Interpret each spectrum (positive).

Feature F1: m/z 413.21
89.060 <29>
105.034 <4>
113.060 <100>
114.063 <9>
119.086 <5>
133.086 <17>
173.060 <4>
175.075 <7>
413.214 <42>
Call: By mass alone: 119.086 C9H11+, 113.060 C6H9O2+, 89.060 C4H9O2+. Often a marker: 89.060 (polyethylene glycol unit); isomers are possible. tR 8.1 min.

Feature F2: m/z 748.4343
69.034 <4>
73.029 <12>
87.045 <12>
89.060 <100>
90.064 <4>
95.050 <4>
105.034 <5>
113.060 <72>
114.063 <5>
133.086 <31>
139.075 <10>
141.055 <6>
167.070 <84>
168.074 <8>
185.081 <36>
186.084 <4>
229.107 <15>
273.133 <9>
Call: By mass alone: 113.060 C6H9O2+, 89.060 C4H9O2+, 87.045 C4H7O2+, 73.029 C3H5O2+. Often a marker: 89.060 (polyethylene glycol unit); isomers are possible. tR 8.2 min.

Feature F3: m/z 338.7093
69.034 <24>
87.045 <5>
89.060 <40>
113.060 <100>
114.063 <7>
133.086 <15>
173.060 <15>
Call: By mass alone: 113.060 C6H9O2+, 89.060 C4H9O2+, 87.045 C4H7O2+, 69.034 C4H5O+. Often a marker: 89.060 (polyethylene glycol unit); isomers are possible. tR 8.2 min.

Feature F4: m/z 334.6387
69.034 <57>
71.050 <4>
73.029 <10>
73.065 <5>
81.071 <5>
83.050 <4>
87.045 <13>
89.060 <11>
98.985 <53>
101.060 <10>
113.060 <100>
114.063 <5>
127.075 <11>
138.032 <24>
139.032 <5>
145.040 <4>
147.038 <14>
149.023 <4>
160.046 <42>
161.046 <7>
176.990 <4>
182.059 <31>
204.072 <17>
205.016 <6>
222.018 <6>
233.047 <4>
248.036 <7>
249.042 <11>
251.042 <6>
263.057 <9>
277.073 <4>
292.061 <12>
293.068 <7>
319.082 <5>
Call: By mass alone: 113.060 C6H9O2+, 101.060 C5H9O2+, 89.060 C4H9O2+, 87.045 C4H7O2+, 81.071 C6H9+, 73.029 C3H5O2+, 69.034 C4H5O+. tR 8.2 min.

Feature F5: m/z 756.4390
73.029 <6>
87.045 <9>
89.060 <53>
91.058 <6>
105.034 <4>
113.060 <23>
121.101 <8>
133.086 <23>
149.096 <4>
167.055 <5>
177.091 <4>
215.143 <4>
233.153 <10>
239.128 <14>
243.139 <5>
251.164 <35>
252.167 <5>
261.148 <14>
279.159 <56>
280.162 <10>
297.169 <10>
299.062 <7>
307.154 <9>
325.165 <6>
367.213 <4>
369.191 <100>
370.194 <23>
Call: By mass alone: 121.101 C9H13+, 113.060 C6H9O2+, 89.060 C4H9O2+, 87.045 C4H7O2+, 73.029 C3H5O2+. Often a marker: 89.060 (polyethylene glycol unit); isomers are possible. tR 8.2 min.

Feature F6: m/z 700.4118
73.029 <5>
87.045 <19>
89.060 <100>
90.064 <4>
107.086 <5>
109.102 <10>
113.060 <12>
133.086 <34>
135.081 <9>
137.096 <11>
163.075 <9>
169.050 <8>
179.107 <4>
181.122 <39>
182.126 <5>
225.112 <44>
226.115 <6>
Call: By mass alone: 113.060 C6H9O2+, 109.102 C8H13+, 107.086 C8H11+, 89.060 C4H9O2+, 87.045 C4H7O2+, 73.029 C3H5O2+. Often a marker: 89.060 (polyethylene glycol unit); isomers are possible. tR 8.2 min.

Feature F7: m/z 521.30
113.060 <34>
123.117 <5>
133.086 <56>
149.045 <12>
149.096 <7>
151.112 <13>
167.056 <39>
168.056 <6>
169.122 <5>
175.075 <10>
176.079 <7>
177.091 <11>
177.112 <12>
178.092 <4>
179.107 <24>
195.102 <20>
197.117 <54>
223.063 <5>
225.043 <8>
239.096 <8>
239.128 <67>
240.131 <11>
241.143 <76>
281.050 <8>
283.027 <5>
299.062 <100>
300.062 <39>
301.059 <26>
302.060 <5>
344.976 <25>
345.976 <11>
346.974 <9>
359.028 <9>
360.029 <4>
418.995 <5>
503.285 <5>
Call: By mass alone: 168.056 C10H6N3+, 123.117 C9H15+, 113.060 C6H9O2+. tR 8.2 min.

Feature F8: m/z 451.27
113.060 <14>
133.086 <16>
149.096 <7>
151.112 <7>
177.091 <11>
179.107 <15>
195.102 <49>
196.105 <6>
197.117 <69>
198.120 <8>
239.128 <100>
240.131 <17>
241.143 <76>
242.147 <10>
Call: Unassigned. tR 8.2 min.

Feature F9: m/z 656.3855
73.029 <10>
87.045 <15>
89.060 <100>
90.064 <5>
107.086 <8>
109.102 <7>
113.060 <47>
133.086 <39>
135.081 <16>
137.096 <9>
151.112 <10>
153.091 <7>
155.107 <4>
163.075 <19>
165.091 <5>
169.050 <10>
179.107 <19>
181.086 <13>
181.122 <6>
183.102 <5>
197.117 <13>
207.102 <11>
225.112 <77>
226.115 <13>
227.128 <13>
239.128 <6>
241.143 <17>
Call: By mass alone: 113.060 C6H9O2+, 109.102 C8H13+, 107.086 C8H11+, 89.060 C4H9O2+, 87.045 C4H7O2+, 73.029 C3H5O2+. Often a marker: 89.060 (polyethylene glycol unit); isomers are possible. tR 8.2 min.

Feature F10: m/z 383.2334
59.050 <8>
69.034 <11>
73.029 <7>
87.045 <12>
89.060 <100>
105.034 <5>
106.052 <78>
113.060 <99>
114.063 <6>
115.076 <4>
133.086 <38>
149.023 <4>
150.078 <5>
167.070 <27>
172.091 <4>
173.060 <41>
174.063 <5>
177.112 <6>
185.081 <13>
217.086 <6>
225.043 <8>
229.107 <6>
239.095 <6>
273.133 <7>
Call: By mass alone: 150.078 C6H8N5+, 113.060 C6H9O2+, 89.060 C4H9O2+, 87.045 C4H7O2+, 73.029 C3H5O2+, 69.034 C4H5O+, 59.050 C3H7O+. Often a marker: 89.060 (polyethylene glycol unit); isomers are possible. tR 8.2 min.

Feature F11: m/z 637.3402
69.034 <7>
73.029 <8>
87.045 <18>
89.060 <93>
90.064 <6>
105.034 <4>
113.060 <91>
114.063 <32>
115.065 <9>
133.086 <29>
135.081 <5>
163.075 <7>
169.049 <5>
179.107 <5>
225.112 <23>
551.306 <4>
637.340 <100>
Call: By mass alone: 135.081 C9H11O+, 113.060 C6H9O2+, 89.060 C4H9O2+, 87.045 C4H7O2+, 73.029 C3H5O2+, 69.034 C4H5O+. Often a marker: 89.060 (polyethylene glycol unit); isomers are possible. tR 8.3 min.

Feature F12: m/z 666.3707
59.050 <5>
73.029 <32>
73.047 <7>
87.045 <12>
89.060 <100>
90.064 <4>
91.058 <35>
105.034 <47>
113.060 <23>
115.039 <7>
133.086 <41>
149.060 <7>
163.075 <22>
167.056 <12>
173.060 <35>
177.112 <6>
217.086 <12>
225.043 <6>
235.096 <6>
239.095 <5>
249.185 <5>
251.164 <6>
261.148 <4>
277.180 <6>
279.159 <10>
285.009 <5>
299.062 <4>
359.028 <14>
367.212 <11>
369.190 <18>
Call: By mass alone: 115.039 C5H7O3+, 113.060 C6H9O2+, 89.060 C4H9O2+, 87.045 C4H7O2+, 73.029 C3H5O2+. Often a marker: 89.060 (polyethylene glycol unit); isomers are possible. tR 8.3 min.

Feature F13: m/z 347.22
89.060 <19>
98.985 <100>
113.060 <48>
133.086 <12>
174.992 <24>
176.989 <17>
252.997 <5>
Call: By mass alone: 113.060 C6H9O2+, 89.060 C4H9O2+. Often a marker: 89.060 (polyethylene glycol unit); isomers are possible. tR 8.3 min.

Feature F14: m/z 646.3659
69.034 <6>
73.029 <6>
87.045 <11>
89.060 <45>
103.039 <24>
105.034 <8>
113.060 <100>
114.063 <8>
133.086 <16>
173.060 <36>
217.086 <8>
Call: By mass alone: 113.060 C6H9O2+, 103.039 C4H7O3+, 89.060 C4H9O2+, 87.045 C4H7O2+, 73.029 C3H5O2+, 69.034 C4H5O+. Often a marker: 89.060 (polyethylene glycol unit); isomers are possible. tR 8.3 min.

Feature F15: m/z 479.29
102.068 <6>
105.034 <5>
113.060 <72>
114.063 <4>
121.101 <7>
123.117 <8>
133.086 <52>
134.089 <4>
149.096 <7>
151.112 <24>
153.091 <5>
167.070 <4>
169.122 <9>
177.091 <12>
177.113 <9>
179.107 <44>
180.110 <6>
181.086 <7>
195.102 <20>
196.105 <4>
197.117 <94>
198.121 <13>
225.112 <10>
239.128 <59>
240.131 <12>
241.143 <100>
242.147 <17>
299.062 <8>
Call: By mass alone: 123.117 C9H15+, 121.101 C9H13+, 113.060 C6H9O2+. tR 8.3 min.

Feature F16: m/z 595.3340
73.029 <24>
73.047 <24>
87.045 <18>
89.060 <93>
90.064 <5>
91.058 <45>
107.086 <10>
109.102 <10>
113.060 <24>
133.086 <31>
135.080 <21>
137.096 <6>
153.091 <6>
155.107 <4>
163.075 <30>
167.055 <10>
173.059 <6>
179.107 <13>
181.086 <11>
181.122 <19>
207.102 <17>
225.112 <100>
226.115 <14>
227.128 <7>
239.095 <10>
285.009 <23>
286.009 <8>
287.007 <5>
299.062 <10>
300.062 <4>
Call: By mass alone: 113.060 C6H9O2+, 109.102 C8H13+, 107.086 C8H11+, 89.060 C4H9O2+, 87.045 C4H7O2+, 73.029 C3H5O2+. Often a marker: 89.060 (polyethylene glycol unit); isomers are possible. tR 8.4 min.

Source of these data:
Source: Theonella swinhoei
Instrument: Q Exactive
Preparation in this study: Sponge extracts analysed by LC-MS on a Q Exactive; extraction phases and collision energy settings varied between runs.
Study: Theonella swinhoei (white chemotype)
Repository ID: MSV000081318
